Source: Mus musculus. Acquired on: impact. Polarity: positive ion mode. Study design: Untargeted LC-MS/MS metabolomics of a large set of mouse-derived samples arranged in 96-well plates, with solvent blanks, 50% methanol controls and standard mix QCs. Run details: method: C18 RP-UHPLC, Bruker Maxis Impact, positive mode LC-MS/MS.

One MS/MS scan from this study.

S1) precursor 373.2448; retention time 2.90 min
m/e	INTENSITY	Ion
70.067	0.106
84.045	0.238	C4H6NO+
84.082	0.122	C5H10N+
86.098	0.935
101.073	0.137
102.057	0.139
110.072	0.576	C5H8N3+
120.081	0.411
129.066	0.501	C5H9N2O2+
129.103	0.418
130.090	0.126
132.104	0.347
136.076	0.176
141.105	0.132
143.119	0.670	C7H15N2O+
147.113	0.106	C6H15N2O2+
152.108	0.131	C9H14NO+
169.134	0.257	C9H17N2O+
171.115	0.172
173.129	0.232	C8H17N2O2+
196.145	1.000	C10H18N3O+
197.129	0.737	C10H17N2O2+
203.139	0.203	C9H19N2O3+
214.155	0.474
215.140	0.393	C10H19N2O3+
229.154	0.162
253.094	0.162
371.236	0.124
Which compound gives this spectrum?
C17H33N4O5+; most likely C17H32N4O5 as [M+H]+. No structure assigned. This scan alone may not settle the call.
